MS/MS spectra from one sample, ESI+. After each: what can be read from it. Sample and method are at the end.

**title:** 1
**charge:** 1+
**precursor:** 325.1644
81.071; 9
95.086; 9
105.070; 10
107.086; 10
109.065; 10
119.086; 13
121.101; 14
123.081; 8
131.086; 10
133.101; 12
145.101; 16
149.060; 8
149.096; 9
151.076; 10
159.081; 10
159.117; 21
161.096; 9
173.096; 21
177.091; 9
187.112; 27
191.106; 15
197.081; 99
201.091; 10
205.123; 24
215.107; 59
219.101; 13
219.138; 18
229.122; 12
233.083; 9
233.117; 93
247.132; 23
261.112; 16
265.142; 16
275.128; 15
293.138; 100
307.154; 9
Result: Ion C17H25O6+, likely [M+H]+ of C17H24O6; structure open. It comes off at 8.9 min.
Peaks:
- 275.128 C16H19O4+ (CH6O2 lost)
- 261.112 C15H17O4+ (C2H8O2 lost)
- 233.117 C14H17O3+ (C3H8O3 lost)
- 219.138 C14H19O2+
- 219.101 C13H15O3+
- 215.107 C14H15O2+
- 205.123 C13H17O2+
- 197.081 C10H13O4+
- 191.106 C12H15O2+
- 187.112 C13H15O+
- 177.091 C11H13O2+
- 173.096 C12H13O+
- 161.096 C11H13O+
- 159.117 C12H15+
- 159.081 C11H11O+
- 151.076 C9H11O2+
- 149.096 C10H13O+
- 149.060 C9H9O2+
- 145.101 C11H13+
- 133.101 C10H13+
- 131.086 C10H11+
- 123.081 C8H11O+
- 121.101 C9H13+
- 119.086 C9H11+
- 109.065 C7H9O+
- 107.086 C8H11+
- 105.070 C8H9+
- 95.086 C7H11+
- 81.071 C6H9+

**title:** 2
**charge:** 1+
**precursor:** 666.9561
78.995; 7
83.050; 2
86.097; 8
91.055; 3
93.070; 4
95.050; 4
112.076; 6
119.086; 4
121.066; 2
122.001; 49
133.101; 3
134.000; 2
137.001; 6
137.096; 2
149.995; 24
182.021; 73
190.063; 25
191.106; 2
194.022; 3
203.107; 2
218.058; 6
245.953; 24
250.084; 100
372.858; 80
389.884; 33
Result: Fragments with one fitting formula: 112.076 C6H10NO+, 86.097 C5H12N+. It comes off at 9.0 min.

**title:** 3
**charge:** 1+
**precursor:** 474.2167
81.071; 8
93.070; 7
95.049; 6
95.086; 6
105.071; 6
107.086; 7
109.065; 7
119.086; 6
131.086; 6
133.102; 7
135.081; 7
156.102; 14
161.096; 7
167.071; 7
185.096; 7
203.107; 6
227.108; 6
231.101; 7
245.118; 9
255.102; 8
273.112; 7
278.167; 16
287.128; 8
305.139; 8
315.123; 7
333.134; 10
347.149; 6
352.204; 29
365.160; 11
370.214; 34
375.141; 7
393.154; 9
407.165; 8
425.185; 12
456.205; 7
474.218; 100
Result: Fragments with one fitting formula: 156.102 C8H14NO2+, 135.081 C9H11O+, 133.102 C10H13+, 131.086 C10H11+, 119.086 C9H11+, 109.065 C7H9O+, 107.086 C8H11+, 105.071 C8H9+, 95.086 C7H11+, 95.049 C6H7O+, 93.070 C7H9+, 81.071 C6H9+. It comes off at 9.1 min.

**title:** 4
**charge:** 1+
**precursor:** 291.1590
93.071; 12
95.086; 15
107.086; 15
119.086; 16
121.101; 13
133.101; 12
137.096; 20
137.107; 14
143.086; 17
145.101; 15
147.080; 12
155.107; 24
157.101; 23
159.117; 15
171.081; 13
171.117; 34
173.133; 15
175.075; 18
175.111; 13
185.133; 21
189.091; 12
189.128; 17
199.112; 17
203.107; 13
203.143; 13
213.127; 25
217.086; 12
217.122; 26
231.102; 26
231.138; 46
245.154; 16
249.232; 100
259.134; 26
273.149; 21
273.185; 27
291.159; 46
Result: Ion formula C17H23O4+; adduct and structure open. It comes off at 9.4 min.
Peaks:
- 291.159 C17H23O4+ precursor
- 273.149 C17H21O3+ (H2O lost)
- 259.134 C16H19O3+ (CH4O lost)
- 245.154 C16H21O2+ (CH2O2 lost)
- 231.102 C14H15O3+ (C3H8O lost)
- 217.122 C14H17O2+ (C3H6O2 lost)
- 217.086 C13H13O3+ (C4H10O lost)
- 213.127 C15H17O+ (C2H6O3 lost)
- 203.143 C14H19O+ (C3H4O3 lost)
- 203.107 C13H15O2+ (C4H8O2 lost)
- 199.112 C14H15O+ (C3H8O3 lost)
- 189.128 C13H17O+
- 189.091 C12H13O2+
- 185.133 C14H17+
- 175.111 C12H15O+
- 175.075 C11H11O2+
- 173.133 C13H17+
- 171.117 C13H15+
- 171.081 C12H11O+
- 159.117 C12H15+
- 157.101 C12H13+
- 155.107 C9H15O2+
- 147.080 C10H11O+
- 145.101 C11H13+
- 143.086 C11H11+
- 137.096 C9H13O+
- 133.101 C10H13+
- 121.101 C9H13+
- 119.086 C9H11+
- 107.086 C8H11+
- 95.086 C7H11+
- 93.071 C7H9+

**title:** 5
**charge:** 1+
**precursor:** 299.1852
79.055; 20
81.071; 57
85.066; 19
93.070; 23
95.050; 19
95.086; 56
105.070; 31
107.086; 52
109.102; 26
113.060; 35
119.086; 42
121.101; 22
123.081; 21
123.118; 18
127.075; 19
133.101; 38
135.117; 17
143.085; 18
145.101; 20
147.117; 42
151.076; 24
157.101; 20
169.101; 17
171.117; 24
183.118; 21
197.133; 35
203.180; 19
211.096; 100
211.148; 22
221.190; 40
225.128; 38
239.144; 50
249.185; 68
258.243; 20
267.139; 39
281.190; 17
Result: Tentative composition C16H27O5+. It comes off at 10.3 min.
Peaks:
- 221.190 C15H25O+ (CH2O4 lost)
- 203.180 C15H23+ (CH4O5 lost)
- 197.133 C15H17+
- 183.118 C14H15+
- 171.117 C13H15+
- 169.101 C13H13+
- 157.101 C12H13+
- 151.076 C9H11O2+
- 147.117 C11H15+
- 145.101 C11H13+
- 143.085 C11H11+
- 135.117 C10H15+
- 133.101 C10H13+
- 127.075 C7H11O2+
- 123.118 C9H15+
- 123.081 C8H11O+
- 121.101 C9H13+
- 119.086 C9H11+
- 113.060 C6H9O2+
- 109.102 C8H13+
- 107.086 C8H11+
- 105.070 C8H9+
- 95.086 C7H11+
- 95.050 C6H7O+
- 93.070 C7H9+
- 85.066 C5H9O+
- 81.071 C6H9+
- 79.055 C6H7+

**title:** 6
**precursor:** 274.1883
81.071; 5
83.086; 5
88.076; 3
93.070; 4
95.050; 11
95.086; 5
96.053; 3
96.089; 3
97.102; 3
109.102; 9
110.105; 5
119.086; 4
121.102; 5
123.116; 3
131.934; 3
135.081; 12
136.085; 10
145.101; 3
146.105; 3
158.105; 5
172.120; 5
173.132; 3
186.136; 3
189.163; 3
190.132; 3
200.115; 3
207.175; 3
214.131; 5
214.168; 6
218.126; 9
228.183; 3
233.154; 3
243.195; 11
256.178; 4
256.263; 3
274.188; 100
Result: Ion formula C18H25O2+; adduct and structure open. The selected precursor is its M+1 isotope peak. It comes off at 10.5 min.

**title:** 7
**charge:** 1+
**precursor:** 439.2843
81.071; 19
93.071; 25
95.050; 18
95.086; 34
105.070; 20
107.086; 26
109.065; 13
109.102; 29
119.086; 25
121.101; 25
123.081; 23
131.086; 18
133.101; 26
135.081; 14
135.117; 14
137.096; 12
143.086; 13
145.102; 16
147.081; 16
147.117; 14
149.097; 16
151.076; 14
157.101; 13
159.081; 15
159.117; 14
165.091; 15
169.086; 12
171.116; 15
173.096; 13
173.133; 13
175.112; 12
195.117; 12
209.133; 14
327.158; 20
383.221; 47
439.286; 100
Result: Ion C28H39O4+, likely [M+H]+ of C28H38O4; structure open. It comes off at 10.5 min.
Peaks:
- 439.286 C28H39O4+ precursor
- 209.133 C16H17+
- 195.117 C15H15+
- 175.112 C12H15O+
- 173.133 C13H17+
- 173.096 C12H13O+
- 169.086 C9H13O3+
- 165.091 C10H13O2+
- 159.117 C12H15+
- 159.081 C11H11O+
- 157.101 C12H13+
- 151.076 C9H11O2+
- 149.097 C10H13O+
- 147.117 C11H15+
- 147.081 C10H11O+
- 145.102 C11H13+
- 143.086 C11H11+
- 137.096 C9H13O+
- 135.117 C10H15+
- 135.081 C9H11O+
- 133.101 C10H13+
- 131.086 C10H11+
- 123.081 C8H11O+
- 121.101 C9H13+
- 119.086 C9H11+
- 109.102 C8H13+
- 109.065 C7H9O+
- 107.086 C8H11+
- 105.070 C8H9+
- 95.086 C7H11+
- 95.050 C6H7O+
- 93.071 C7H9+
- 81.071 C6H9+

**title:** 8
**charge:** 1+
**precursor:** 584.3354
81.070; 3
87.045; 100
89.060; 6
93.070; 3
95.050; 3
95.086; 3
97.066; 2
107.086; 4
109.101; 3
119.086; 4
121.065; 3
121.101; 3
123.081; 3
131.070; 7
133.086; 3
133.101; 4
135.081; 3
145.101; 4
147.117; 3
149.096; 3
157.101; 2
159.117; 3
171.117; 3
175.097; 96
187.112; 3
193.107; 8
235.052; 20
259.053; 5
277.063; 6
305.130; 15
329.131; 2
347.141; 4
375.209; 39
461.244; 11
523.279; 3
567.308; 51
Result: Fragments with one fitting formula: 131.070 C6H11O3+, 89.060 C4H9O2+, 87.045 C4H7O2+. It comes off at 10.6 min.

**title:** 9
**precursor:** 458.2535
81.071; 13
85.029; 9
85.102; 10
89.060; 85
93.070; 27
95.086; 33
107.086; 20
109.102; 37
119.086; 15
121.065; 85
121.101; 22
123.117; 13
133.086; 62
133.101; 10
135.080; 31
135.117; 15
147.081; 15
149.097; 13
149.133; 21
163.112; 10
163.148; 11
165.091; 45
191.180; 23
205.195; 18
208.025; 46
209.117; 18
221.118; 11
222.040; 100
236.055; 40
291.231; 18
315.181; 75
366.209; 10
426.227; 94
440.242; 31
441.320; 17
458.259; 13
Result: Tentative composition C26H36NO6+. It comes off at 10.8 min.
Peaks:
- 458.259 C26H36NO6+ precursor
- 315.181 C16H27O6+
- 222.040 C10H8NO5+
- 221.118 C13H17O3+
- 208.025 C9H6NO5+
- 205.195 C15H25+
- 191.180 C14H23+
- 165.091 C10H13O2+
- 163.148 C12H19+
- 163.112 C11H15O+
- 149.133 C11H17+
- 149.097 C10H13O+
- 147.081 C10H11O+
- 135.117 C10H15+
- 135.080 C9H11O+
- 133.101 C10H13+
- 123.117 C9H15+
- 121.101 C9H13+
- 121.065 C8H9O+
- 119.086 C9H11+
- 109.102 C8H13+
- 107.086 C8H11+
- 95.086 C7H11+
- 93.070 C7H9+
- 85.102 C6H13+
- 85.029 C4H5O2+
- 81.071 C6H9+

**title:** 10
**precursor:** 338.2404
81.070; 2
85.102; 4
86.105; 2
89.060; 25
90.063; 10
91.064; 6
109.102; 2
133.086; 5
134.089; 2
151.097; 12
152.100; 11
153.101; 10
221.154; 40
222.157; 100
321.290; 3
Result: Tentative composition C20H33O4+. The selected precursor is its M+1 isotope peak. It comes off at 10.9 min.

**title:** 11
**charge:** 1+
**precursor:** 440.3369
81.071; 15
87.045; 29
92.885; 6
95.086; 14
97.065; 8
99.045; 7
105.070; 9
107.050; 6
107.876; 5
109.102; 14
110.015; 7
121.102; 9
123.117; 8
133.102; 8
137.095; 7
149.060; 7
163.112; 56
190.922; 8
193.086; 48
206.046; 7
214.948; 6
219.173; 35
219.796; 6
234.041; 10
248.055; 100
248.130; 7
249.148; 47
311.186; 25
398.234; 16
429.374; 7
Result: Tentative composition C25H46NO5+. It comes off at 10.9 min.

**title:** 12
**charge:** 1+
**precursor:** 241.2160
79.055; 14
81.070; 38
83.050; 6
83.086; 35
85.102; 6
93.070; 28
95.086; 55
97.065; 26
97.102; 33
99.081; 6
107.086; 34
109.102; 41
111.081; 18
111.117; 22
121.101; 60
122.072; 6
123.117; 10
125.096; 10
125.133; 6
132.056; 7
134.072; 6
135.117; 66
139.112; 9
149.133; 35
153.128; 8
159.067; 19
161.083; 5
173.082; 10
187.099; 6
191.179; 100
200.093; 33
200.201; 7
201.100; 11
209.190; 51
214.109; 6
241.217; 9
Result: Ion C15H29O2+, likely [M+H]+ of C15H28O2; structure open. It comes off at 11.3 min.
Peaks:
- 241.217 C15H29O2+ precursor
- 209.190 C14H25O+ (CH4O lost)
- 191.179 C14H23+ (CH6O2 lost)
- 153.128 C10H17O+ (C5H12O lost)
- 139.112 C9H15O+
- 125.133 C9H17+
- 125.096 C8H13O+
- 123.117 C9H15+
- 121.101 C9H13+
- 111.117 C8H15+
- 111.081 C7H11O+
- 109.102 C8H13+
- 107.086 C8H11+
- 99.081 C6H11O+
- 97.102 C7H13+
- 97.065 C6H9O+
- 95.086 C7H11+
- 93.070 C7H9+
- 85.102 C6H13+
- 83.086 C6H11+
- 83.050 C5H7O+
- 81.070 C6H9+
- 79.055 C6H7+

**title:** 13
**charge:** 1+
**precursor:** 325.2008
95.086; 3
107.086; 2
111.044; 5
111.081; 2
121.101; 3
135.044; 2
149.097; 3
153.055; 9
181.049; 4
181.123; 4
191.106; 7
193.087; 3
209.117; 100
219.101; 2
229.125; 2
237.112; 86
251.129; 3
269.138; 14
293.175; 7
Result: Ion C18H29O5+, likely [M+H]+ of C18H28O5; structure open. It comes off at 11.6 min.
Peaks:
- 293.175 C17H25O4+ (CH4O lost)
- 269.138 C14H21O5+ (C4H8 lost)
- 237.112 C13H17O4+ (C5H12O lost)
- 209.117 C12H17O3+
- 191.106 C12H15O2+
- 181.123 C11H17O2+
- 181.049 C9H9O4+
- 153.055 C8H9O3+
- 111.044 C6H7O2+

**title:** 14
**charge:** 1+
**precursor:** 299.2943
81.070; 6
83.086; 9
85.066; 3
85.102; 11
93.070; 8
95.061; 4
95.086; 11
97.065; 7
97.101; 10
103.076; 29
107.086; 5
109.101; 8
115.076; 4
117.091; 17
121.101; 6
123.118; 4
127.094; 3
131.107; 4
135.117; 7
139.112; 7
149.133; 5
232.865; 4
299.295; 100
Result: [M+H]+ of C19H38O2; a weak lead is Methyl stearate, CCCCCCCCCCCCCCCCCC(=O)OC or something close to it. It comes off at 13.0 min.
Possible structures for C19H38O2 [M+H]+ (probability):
- 44% Methyl stearate, CCCCCCCCCCCCCCCCCC(=O)OC
- 56% none of these
Peaks:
- 299.295 C19H39O2+ precursor
- 149.133 C11H17+
- 139.112 C9H15O+
- 135.117 C10H15+
- 131.107 C7H15O2+
- 123.118 C9H15+
- 121.101 C9H13+
- 117.091 C6H13O2+
- 115.076 C6H11O2+
- 109.101 C8H13+
- 107.086 C8H11+
- 103.076 C5H11O2+
- 97.101 C7H13+
- 97.065 C6H9O+
- 95.086 C7H11+
- 93.070 C7H9+
- 85.102 C6H13+
- 85.066 C5H9O+
- 83.086 C6H11+
- 81.070 C6H9+

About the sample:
Source given for the study: environmental samples
MS platform: Q Exactive
Preparation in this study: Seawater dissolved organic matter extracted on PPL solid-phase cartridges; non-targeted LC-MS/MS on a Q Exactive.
Extract: PPL solid-phase extraction
Setting: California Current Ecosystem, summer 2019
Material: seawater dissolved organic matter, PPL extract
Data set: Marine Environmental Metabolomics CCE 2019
